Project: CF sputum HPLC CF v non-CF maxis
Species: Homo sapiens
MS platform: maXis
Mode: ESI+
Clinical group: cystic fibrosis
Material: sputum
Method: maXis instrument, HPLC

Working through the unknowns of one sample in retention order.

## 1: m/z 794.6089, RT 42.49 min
{119.0834, 38}
{146.9794, 126}
{179.1286, 57} [C8H19O4+]
{184.0725, 999} [C5H15NO4P+]
{185.0780, 99}
{198.9731, 80}
{220.1698, 44} [C14H22NO+]
{221.1734, 200} [C11H25O4+]
{222.1788, 91}
{226.9470, 68}
{249.1747, 38}
{250.1774, 338} [C15H24NO2+]
{266.1729, 68} [C15H24NO3+]
{343.2133, 44}
{362.3094, 46}
{362.9304, 39}
{406.2911, 80}
{408.3064, 39}
{430.9142, 46}
{653.5402, 42}
{726.5576, 69}
{732.5097, 57}
{733.4911, 61}
{735.5331, 113} [C43H76O7P+ (C3H9N lost)]
{736.5300, 46} [C42H75NO7P+ (C4H10 lost)]
{737.5376, 63} [C43H78O7P+ (C3H7N lost)]
{791.5682, 63}
{794.5994, 181} [C46H85NO7P+ precursor]
Annotation?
Best ion formula, uncertain: C46H85NO7P+. (p = 0.58)

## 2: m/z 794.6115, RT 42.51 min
{146.9804, 121}
{164.0070, 92}
{179.1329, 46}
{184.0736, 999}
{185.0757, 92}
{221.1734, 334} [C11H25O4+]
{222.1759, 108}
{226.9547, 126}
{250.1766, 248}
{251.1785, 59}
{266.1746, 156} [C15H24NO3+]
{362.9252, 54}
{406.2823, 59}
{408.3083, 56} [C24H42NO4+]
{430.9163, 65}
{591.5551, 54}
{607.4946, 56}
{611.4947, 65}
{611.5467, 48}
{666.4926, 57}
{725.5565, 51}
{732.5099, 111}
{735.5341, 94} [C43H76O7P+ (C3H9N lost)]
{736.5203, 81} [C42H75NO7P+ (C4H10 lost)]
{737.5190, 80}
{738.5320, 57} [C42H77NO7P+ (C4H8 lost)]
{791.5765, 68}
{794.6011, 245} [C46H85NO7P+ precursor]
Which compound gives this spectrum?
Tentatively the lipid PC O-38:5 (C46H84NO7P, [M+H]+). A better scan would help confirm this. (p = 0.67)

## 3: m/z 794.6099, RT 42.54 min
{146.9814, 111}
{167.9785, 50}
{184.0736, 999}
{185.0792, 74}
{186.0781, 93}
{220.1593, 59}
{221.1749, 349} [C11H25O4+]
{226.9516, 124}
{236.1636, 63} [C14H22NO2+]
{250.1781, 225} [C15H24NO2+]
{266.1734, 61} [C15H24NO3+]
{362.3009, 61}
{362.9201, 74}
{406.2924, 53} [C24H40NO4+]
{407.2907, 51}
{430.9132, 53}
{611.4946, 78}
{611.5361, 59}
{612.5037, 90}
{613.5740, 51}
{731.5121, 78}
{735.5374, 156} [C43H76O7P+ (C3H9N lost)]
{736.5238, 61} [C42H75NO7P+ (C4H10 lost)]
{737.5501, 86} [C43H78O7P+ (C3H7N lost)]
{790.5644, 53}
{791.4667, 51}
{791.5490, 55}
{792.4888, 82}
What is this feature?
Tentatively the lipid PC O-38:5 (C46H84NO7P, [M+H]+). (p = 0.58)

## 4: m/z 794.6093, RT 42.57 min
{86.0961, 37}
{146.9810, 107}
{150.0870, 37}
{164.0116, 76}
{167.9821, 42}
{184.0739, 999}
{185.0759, 55}
{221.1759, 168} [C11H25O4+]
{226.9543, 80}
{249.1623, 51}
{250.1797, 162} [C15H24NO2+]
{251.1875, 48}
{266.1745, 82} [C15H24NO3+]
{267.1732, 51}
{362.3106, 67}
{362.9190, 46}
{408.3055, 49}
{611.4838, 46}
{611.5042, 52}
{611.5168, 54}
{666.4817, 54} [C38H69NO6P+]
{726.5620, 40}
{735.5302, 63} [C43H76O7P+ (C3H9N lost)]
{737.5425, 60} [C43H78O7P+ (C3H7N lost)]
{738.5639, 58}
{790.5200, 39}
{792.5659, 55}
{794.5991, 188} [C46H85NO7P+ precursor]
Identity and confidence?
Likely formula C46H84NO7P ([M+H]+, ion C46H85NO7P+). (p = 0.74)

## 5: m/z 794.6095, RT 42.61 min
{108.0878, 36}
{146.0605, 35}
{146.9832, 132} [C4H4O4P+]
{151.1230, 35}
{164.0079, 52}
{167.9830, 38}
{170.8398, 38}
{184.0735, 999}
{185.0743, 113}
{199.9703, 41}
{226.9499, 76}
{250.1787, 90} [C15H24NO2+]
{337.1093, 38}
{380.2079, 36}
{394.3235, 40}
{522.8919, 40}
{589.5644, 70}
{591.5717, 48} [C39H75O3+]
{725.5696, 48}
{726.5614, 43}
{735.5318, 140} [C43H76O7P+ (C3H9N lost)]
{736.5231, 73} [C42H75NO7P+ (C4H10 lost)]
{737.5498, 60} [C43H78O7P+ (C3H7N lost)]
{789.5831, 38}
{790.5876, 52}
{791.4749, 44}
{791.5809, 114}
{792.5138, 46}
Annotation?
Best ion formula, uncertain: C46H85NO7P+. (p = 0.58)

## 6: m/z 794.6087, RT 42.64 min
{146.9842, 194} [C4H4O4P+]
{158.9659, 40}
{164.0059, 54}
{180.0322, 40}
{184.0733, 999}
{185.0724, 70}
{206.0694, 40}
{226.9498, 101}
{230.9879, 45}
{261.2596, 40}
{266.1810, 49}
{287.2701, 41} [C21H35+]
{305.3029, 41}
{362.9353, 49}
{430.9139, 95}
{430.9739, 40}
{542.4946, 40}
{589.5581, 52} [C39H73O3+]
{611.5305, 45}
{726.5506, 81} [C45H77NO4P+ (CH8O3 lost)]
{727.5688, 50}
{735.5406, 155}
{736.5011, 77}
{736.5427, 59}
{790.5668, 45}
{791.4830, 50}
{791.5393, 67}
{794.5993, 155} [C46H85NO7P+ precursor]
Identity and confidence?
Best ion formula, uncertain: C46H85NO7P+. (p = 0.58)

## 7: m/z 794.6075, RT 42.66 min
{125.0003, 52} [C2H6O4P+]
{146.9821, 181} [C4H4O4P+]
{164.0081, 75}
{184.0737, 999}
{185.0735, 114}
{198.9735, 88}
{221.1740, 45} [C11H25O4+]
{226.9497, 121}
{275.1680, 45}
{362.9173, 73}
{487.2248, 47}
{490.3676, 47}
{527.3022, 47}
{589.5500, 62}
{590.5425, 50}
{611.4987, 80}
{612.5052, 65}
{653.5409, 50}
{723.5181, 47}
{725.5416, 50} [C42H78O7P+ (C4H7N lost)]
{731.5104, 134}
{735.5211, 56}
{736.5187, 140} [C42H75NO7P+ (C4H10 lost)]
{737.5406, 86} [C43H78O7P+ (C3H7N lost)]
{790.5777, 54}
{791.4732, 60}
{791.5613, 71}
{792.5686, 56}
What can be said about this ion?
Likely formula C46H84NO7P ([M+H]+, ion C46H85NO7P+). (p = 0.77)

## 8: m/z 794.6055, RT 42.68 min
{124.9975, 37}
{145.9967, 37}
{146.9834, 64} [C4H4O4P+]
{165.0054, 38}
{167.9777, 32}
{183.8370, 67}
{183.8586, 33}
{184.0727, 999} [C5H15NO4P+]
{184.1067, 41}
{186.0776, 41}
{221.1709, 37}
{226.9570, 33}
{250.1760, 35}
{279.2646, 51} [C19H35O+]
{339.2505, 35}
{349.1873, 33}
{362.9261, 37}
{430.9183, 46}
{575.4923, 37}
{589.5587, 62} [C39H73O3+]
{590.5513, 54} [C38H72NO3+]
{611.4962, 40}
{666.4740, 52}
{732.5044, 40}
{735.5299, 108} [C43H76O7P+ (C3H9N lost)]
{737.5449, 48} [C43H78O7P+ (C3H7N lost)]
{792.5822, 56}
{794.5997, 238} [C46H85NO7P+ precursor]
Annotation?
Probably PC O-38:5, C46H84NO7P, as [M+H]+. (p = 0.74)

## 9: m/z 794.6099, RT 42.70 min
{146.8905, 53}
{146.9785, 219}
{164.0066, 83}
{176.9931, 48} [C5H6O5P+]
{184.0731, 999}
{185.0770, 83}
{198.9713, 75}
{215.1367, 59}
{226.9575, 75}
{228.9614, 55}
{250.1796, 99} [C15H24NO2+]
{253.1131, 48}
{338.0981, 50}
{362.9285, 50}
{589.5668, 46}
{611.5277, 57}
{657.5054, 48}
{725.5742, 92}
{732.5102, 94}
{735.5308, 92} [C43H76O7P+ (C3H9N lost)]
{736.5396, 99}
{737.5316, 64}
{737.5727, 57}
{738.5582, 53}
{791.4538, 77}
{791.4934, 55}
{791.5817, 103}
{792.4909, 50}
What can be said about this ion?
Best ion formula, uncertain: C46H85NO7P+. (p = 0.58)

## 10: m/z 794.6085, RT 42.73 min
{146.9826, 242} [C4H4O4P+]
{150.0886, 52}
{164.0097, 77} [C4H7NO4P+]
{184.0735, 999}
{185.0798, 120} [C9H13O4+]
{198.9780, 99} [C7H4O5P+]
{221.1773, 131}
{226.9503, 130}
{250.1766, 68}
{362.9282, 83}
{430.9188, 72}
{526.3557, 48}
{589.6064, 46}
{608.5226, 52}
{609.5109, 64}
{611.5332, 52}
{652.5266, 50} [C35H75NO7P+]
{725.5518, 52} [C42H78O7P+ (C4H7N lost)]
{732.5104, 64}
{735.5268, 176} [C43H76O7P+ (C3H9N lost)]
{736.5355, 95}
{737.5391, 77} [C43H78O7P+ (C3H7N lost)]
{737.6242, 50}
{756.5566, 54}
{790.5504, 56}
{790.6013, 58}
{791.5667, 83}
{792.5977, 50}
Annotation?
Likely formula C46H84NO7P ([M+H]+, ion C46H85NO7P+). Class: Glycerophospholipids. (p = 0.74)

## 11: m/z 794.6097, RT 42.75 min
{146.9803, 139}
{164.0111, 55}
{164.9894, 42}
{184.0732, 999}
{185.0740, 97}
{198.9759, 56}
{216.9252, 42}
{221.1767, 77}
{223.1804, 48}
{226.9521, 109}
{236.1897, 58}
{250.1749, 65}
{287.2697, 55} [C21H35+]
{430.9157, 104}
{589.5334, 85}
{591.5518, 55}
{611.4932, 74}
{613.4981, 55}
{655.4935, 46}
{726.5453, 48} [C41H77NO7P+ (C5H8 lost)]
{728.4891, 60}
{728.5359, 65} [C44H75NO5P+ (C2H10O2 lost)]
{732.4958, 48}
{733.5011, 46}
{735.5235, 130} [C43H76O7P+ (C3H9N lost)]
{736.5257, 76} [C42H75NO7P+ (C4H10 lost)]
{791.4924, 113}
{791.5815, 70}
Which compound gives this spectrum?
Best ion formula, uncertain: C46H85NO7P+. (p = 0.57)

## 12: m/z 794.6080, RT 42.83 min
{137.0798, 44} [C5H13O4+]
{146.9809, 221}
{150.0960, 51}
{164.0107, 82}
{178.1207, 86} [C11H16NO+]
{184.0732, 999}
{185.0788, 46}
{221.1746, 253} [C11H25O4+]
{222.1774, 67}
{226.9597, 67}
{250.1820, 270} [C15H24NO2+]
{265.9641, 48}
{266.1715, 80}
{362.9232, 68}
{611.5040, 103}
{612.5041, 57} [C36H71NO4P+]
{653.5781, 53}
{725.5624, 78}
{728.5200, 55}
{731.5143, 63}
{732.4995, 74}
{733.5068, 82}
{735.5349, 129} [C43H76O7P+ (C3H9N lost)]
{736.5175, 55} [C42H75NO7P+ (C4H10 lost)]
{737.5383, 91} [C43H78O7P+ (C3H7N lost)]
{791.5527, 61}
{791.5931, 59}
{792.4851, 127}
Identity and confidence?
Tentatively the lipid PC O-38:5 (C46H84NO7P, [M+H]+). A better scan would help confirm this. (p = 0.67)

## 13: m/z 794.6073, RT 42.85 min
{120.9658, 57}
{146.9800, 148}
{164.0085, 124} [C4H7NO4P+]
{165.1123, 49} [C7H17O4+]
{184.0735, 999}
{198.9732, 113}
{220.1680, 69} [C14H22NO+]
{221.1753, 195} [C11H25O4+]
{222.1812, 67}
{226.9532, 91}
{250.1782, 215} [C15H24NO2+]
{251.1815, 65}
{266.1756, 199} [C15H24NO3+]
{362.3022, 91} [C23H40NO2+]
{430.9114, 51}
{591.5391, 53}
{592.5840, 51} [C42H74N+]
{611.5078, 73}
{612.5367, 55} [C40H70NO3+]
{731.4973, 61}
{735.5267, 263} [C43H76O7P+ (C3H9N lost)]
{736.5134, 95}
{737.5520, 71} [C43H78O7P+ (C3H7N lost)]
{790.5706, 73}
{791.4888, 65}
{791.5776, 55}
{792.4772, 105}
{794.5988, 243} [C46H85NO7P+ precursor]
Which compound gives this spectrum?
Best ion formula, uncertain: C46H85NO7P+. (p = 0.58)

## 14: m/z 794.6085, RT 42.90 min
{146.9803, 271}
{150.0909, 53} [C9H12NO+]
{152.8902, 67}
{158.9674, 58} [CH4O7P+]
{164.9970, 56}
{184.0738, 999}
{185.0793, 134}
{221.1748, 347} [C11H25O4+]
{222.1806, 78}
{226.9552, 125}
{250.1779, 211} [C15H24NO2+]
{251.1756, 113}
{266.1703, 154}
{294.1569, 53}
{294.9356, 65}
{334.3070, 51} [C22H40NO+]
{405.3430, 51}
{408.3057, 56}
{591.5764, 60}
{612.5045, 85}
{666.5019, 60}
{725.5493, 80} [C42H78O7P+ (C4H7N lost)]
{733.5070, 78}
{735.5369, 191} [C43H76O7P+ (C3H9N lost)]
{736.5368, 109}
{737.5141, 53}
{753.4917, 73}
{791.5717, 91}
Annotation?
Best ion formula, uncertain: C46H85NO7P+. A better scan would help confirm this. (p = 0.63)

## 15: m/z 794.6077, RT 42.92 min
{120.9671, 82} [C2H2O4P+]
{146.9822, 114} [C4H4O4P+]
{158.9613, 63}
{178.1227, 80} [C11H16NO+]
{184.0724, 999} [C5H15NO4P+]
{185.0774, 96}
{198.9705, 100}
{220.1691, 102} [C14H22NO+]
{221.1763, 212}
{226.9463, 84}
{250.1754, 263}
{266.1772, 96}
{294.1691, 65} [C16H24NO4+]
{362.3000, 94}
{362.9287, 104}
{430.9090, 63}
{589.5117, 69}
{612.4968, 59}
{666.4726, 57}
{732.5013, 88}
{735.5134, 171}
{736.5329, 94} [C42H75NO7P+ (C4H10 lost)]
{737.5348, 80}
{790.5214, 69}
{791.4789, 82}
{791.5646, 77}
{792.4990, 92}
{792.5463, 98}
Annotation?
Tentatively the lipid PC O-38:5 (C46H84NO7P, [M+H]+). (p = 0.63)

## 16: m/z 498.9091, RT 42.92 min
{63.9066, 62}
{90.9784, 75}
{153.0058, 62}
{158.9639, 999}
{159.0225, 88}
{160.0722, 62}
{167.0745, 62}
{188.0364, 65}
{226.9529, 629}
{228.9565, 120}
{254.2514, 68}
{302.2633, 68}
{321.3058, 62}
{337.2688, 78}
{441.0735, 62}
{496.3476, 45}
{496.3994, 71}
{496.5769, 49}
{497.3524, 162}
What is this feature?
Reads as inorganic or metal-containing ion. A better scan would help confirm this. (p = 0.75)

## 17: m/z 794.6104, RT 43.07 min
{146.9832, 255} [C4H4O4P+]
{150.0957, 65}
{164.0103, 74} [C4H7NO4P+]
{179.1288, 79} [C8H19O4+]
{184.0738, 999}
{193.1415, 81} [C9H21O4+]
{220.1663, 107}
{221.1747, 798} [C11H25O4+]
{222.1817, 72}
{226.8904, 65}
{250.1766, 440}
{251.1833, 102}
{264.1432, 67}
{266.1763, 218} [C15H24NO3+]
{362.3049, 74} [C23H40NO2+]
{362.9320, 100}
{406.3564, 67}
{408.3055, 67}
{432.9194, 70}
{611.5144, 118}
{726.5528, 102} [C45H77NO4P+ (CH8O3 lost)]
{728.5177, 79}
{731.5051, 88}
{732.5052, 93}
{735.5314, 269} [C43H76O7P+ (C3H9N lost)]
{736.5292, 81} [C42H75NO7P+ (C4H10 lost)]
{738.5618, 114}
{792.5802, 65}
Which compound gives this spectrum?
Best ion formula, uncertain: C46H85NO7P+. A better scan would help confirm this. (p = 0.63)

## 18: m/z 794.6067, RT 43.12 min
{146.9816, 198}
{158.9584, 97}
{164.0090, 193} [C4H7NO4P+]
{178.1184, 60}
{184.0737, 999}
{198.9799, 94} [C7H4O5P+]
{206.1496, 135}
{220.1658, 99}
{221.1753, 678} [C11H25O4+]
{226.9510, 82}
{242.9247, 75}
{248.1667, 87}
{250.1753, 338}
{251.1893, 70}
{266.1699, 113}
{279.2537, 89}
{362.3017, 77} [C23H40NO2+]
{612.5275, 63}
{707.4869, 89}
{725.5480, 97} [C42H78O7P+ (C4H7N lost)]
{731.4954, 65}
{732.5585, 70} [C44H79NO5P+ (C2H6O2 lost)]
{735.5110, 128}
{736.5309, 125} [C42H75NO7P+ (C4H10 lost)]
{737.5391, 109} [C43H78O7P+ (C3H7N lost)]
{738.5205, 70}
{791.5647, 68}
{792.5616, 121}
What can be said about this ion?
Best ion formula, uncertain: C46H85NO7P+. (p = 0.58)

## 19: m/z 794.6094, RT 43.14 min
{125.0003, 46} [C2H6O4P+]
{146.9823, 184} [C4H4O4P+]
{155.1975, 46}
{184.0736, 999}
{198.9716, 61}
{206.1418, 72}
{206.1595, 92}
{221.1741, 268} [C11H25O4+]
{222.1756, 112}
{226.9524, 182}
{250.1773, 165} [C15H24NO2+]
{251.1799, 92} [C19H23+]
{266.1744, 123} [C15H24NO3+]
{294.1757, 61}
{417.2456, 51}
{443.2520, 46} [C23H40O6P+]
{454.3475, 44}
{506.3942, 44} [C27H57NO5P+]
{589.5152, 86}
{725.5524, 81}
{726.5593, 61}
{731.5128, 57}
{733.5019, 51}
{735.5152, 108}
{736.5295, 88} [C42H75NO7P+ (C4H10 lost)]
{791.4871, 57}
{791.5395, 57}
{792.4902, 57}
Annotation?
Best ion formula, uncertain: C46H85NO7P+. (p = 0.58)
